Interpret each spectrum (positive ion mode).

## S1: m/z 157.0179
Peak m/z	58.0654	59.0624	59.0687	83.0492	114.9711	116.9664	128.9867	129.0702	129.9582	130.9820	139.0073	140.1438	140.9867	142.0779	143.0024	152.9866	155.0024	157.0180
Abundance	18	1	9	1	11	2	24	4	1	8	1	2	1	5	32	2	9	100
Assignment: Mass differences fit C2H4 to 128.9867, C3H6 to 114.9711. RT 3.3 min.

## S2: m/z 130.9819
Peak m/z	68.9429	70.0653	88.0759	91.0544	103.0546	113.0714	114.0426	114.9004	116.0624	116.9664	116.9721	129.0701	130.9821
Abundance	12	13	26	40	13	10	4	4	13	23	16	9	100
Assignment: No annotation. RT 3.3 min.

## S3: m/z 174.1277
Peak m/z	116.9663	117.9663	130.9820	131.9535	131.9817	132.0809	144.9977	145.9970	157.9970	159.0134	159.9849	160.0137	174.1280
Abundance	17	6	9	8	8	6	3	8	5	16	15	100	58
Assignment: Tentative composition C12H16N+. This ion alone may not settle the call. Much of the strong signal is not assigned to this ion. RT 3.3 min.

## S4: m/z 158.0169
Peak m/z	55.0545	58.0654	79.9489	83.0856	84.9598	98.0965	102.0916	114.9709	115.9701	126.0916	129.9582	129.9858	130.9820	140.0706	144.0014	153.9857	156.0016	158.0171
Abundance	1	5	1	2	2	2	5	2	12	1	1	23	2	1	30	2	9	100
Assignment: Reads as metal adduct ion. Estimated probability 0.65. RT 3.3 min.

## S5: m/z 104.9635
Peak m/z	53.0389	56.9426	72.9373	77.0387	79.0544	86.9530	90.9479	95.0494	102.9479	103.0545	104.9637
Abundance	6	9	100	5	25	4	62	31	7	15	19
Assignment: Likely iron adduct ion: FeCH5O2+. Estimated probability 0.97. RT 3.3 min.

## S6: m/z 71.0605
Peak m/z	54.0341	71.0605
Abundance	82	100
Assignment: [M+H]+ of C3H6N2; a weak lead is Aminopropionitrile, N#CCCN or something close to it. Likely class: Organonitrogen compounds. Estimated probability 0.51. RT 3.3 min.
Chance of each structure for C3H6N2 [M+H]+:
- Aminopropionitrile, N#CCCN: 47%
- something else: 53%
Assigned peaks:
- 71.0605 precursor
- 54.0341 C3H4N+ loss of NH3

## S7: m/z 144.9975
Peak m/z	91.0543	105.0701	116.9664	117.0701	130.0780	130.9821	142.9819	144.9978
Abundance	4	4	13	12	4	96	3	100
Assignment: Reads as inorganic or metal-containing ion. Estimated probability 0.80. RT 3.4 min.

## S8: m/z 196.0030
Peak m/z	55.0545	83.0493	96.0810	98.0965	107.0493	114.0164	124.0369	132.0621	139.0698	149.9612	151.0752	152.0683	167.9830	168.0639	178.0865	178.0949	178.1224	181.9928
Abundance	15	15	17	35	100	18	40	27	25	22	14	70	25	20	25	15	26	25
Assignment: Likely iron adduct ion: FeC4H12O5+. This scan alone may not settle the call. Estimated probability 0.95. RT 3.4 min.

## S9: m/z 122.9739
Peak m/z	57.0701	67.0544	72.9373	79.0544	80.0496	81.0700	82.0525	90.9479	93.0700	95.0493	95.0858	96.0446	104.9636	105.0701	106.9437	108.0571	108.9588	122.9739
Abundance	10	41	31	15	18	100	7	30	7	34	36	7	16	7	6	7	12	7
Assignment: Mass differences fit H2O to 104.9636, CH4O to 90.9479. RT 3.4 min.

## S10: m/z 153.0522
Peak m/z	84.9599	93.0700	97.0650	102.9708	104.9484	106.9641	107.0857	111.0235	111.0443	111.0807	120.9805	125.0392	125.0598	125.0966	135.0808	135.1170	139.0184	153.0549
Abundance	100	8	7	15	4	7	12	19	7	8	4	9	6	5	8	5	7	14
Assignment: Tentative composition C6H10NaO3+. This ion alone may not settle the call. Much of the strong signal is not assigned to this ion. RT 3.4 min.

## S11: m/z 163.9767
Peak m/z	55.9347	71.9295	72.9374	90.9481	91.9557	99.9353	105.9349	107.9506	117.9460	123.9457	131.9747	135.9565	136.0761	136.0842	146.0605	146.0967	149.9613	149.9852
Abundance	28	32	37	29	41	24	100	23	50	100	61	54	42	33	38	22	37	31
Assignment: Reads as inorganic or metal-containing ion. Estimated probability 0.80. RT 3.4 min.

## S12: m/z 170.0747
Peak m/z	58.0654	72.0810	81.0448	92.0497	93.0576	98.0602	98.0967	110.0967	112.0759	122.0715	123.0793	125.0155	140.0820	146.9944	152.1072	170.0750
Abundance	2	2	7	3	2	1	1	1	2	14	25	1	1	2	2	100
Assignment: Ion C7H12N3S+, likely [M+H]+ of C7H11N3S; structure open. Likely class: Diazines. Estimated probability 0.73. RT 3.4 min.
Chance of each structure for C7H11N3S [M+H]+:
- 2-methyl-5-(methylsulfanylmethyl)pyrimidin-4-amine, CSCc1cnc(C)nc1N: 47%
- something else: 53%
Assigned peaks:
- 170.0750 precursor
- 123.0793 C6H9N3+•
- 122.0715 C6H8N3+ loss of CH4S
- 98.0967 C6H12N+ loss of CN2S
- 92.0497 C6H6N+ loss of CH6N2S
- 81.0448 C4H5N2+ loss of C3H7NS
- 72.0810 C4H10N+ loss of C3H2N2S
- 58.0654 C3H8N+

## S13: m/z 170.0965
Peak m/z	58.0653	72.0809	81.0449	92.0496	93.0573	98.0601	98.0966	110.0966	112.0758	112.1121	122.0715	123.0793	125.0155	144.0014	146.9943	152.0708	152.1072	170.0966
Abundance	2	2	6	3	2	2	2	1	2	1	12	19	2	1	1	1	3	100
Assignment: Tentative composition C12H12N+. RT 3.4 min.

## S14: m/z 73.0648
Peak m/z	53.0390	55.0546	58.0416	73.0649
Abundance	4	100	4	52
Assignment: Ion C4H9O+, likely [M+H]+ of C4H8O; structure open. Likely class: Organooxygen compounds. Estimated probability 0.95. RT 3.4 min.
Chance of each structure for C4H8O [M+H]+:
- Butanone, CCC(C)=O: 47%
- 2-methylpropanal, CC(C)C=O: 11%
- something else: 42%
Assigned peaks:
- 73.0649 precursor
- 55.0546 C4H7+ loss of H2O

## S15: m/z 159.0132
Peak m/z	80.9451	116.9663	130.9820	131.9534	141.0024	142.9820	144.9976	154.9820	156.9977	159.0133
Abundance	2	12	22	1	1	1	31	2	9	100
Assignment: Reads as inorganic or metal-containing ion. This scan alone may not settle the call. Estimated probability 0.78. RT 3.4 min.

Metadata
Instrument: Q Exactive HF
Study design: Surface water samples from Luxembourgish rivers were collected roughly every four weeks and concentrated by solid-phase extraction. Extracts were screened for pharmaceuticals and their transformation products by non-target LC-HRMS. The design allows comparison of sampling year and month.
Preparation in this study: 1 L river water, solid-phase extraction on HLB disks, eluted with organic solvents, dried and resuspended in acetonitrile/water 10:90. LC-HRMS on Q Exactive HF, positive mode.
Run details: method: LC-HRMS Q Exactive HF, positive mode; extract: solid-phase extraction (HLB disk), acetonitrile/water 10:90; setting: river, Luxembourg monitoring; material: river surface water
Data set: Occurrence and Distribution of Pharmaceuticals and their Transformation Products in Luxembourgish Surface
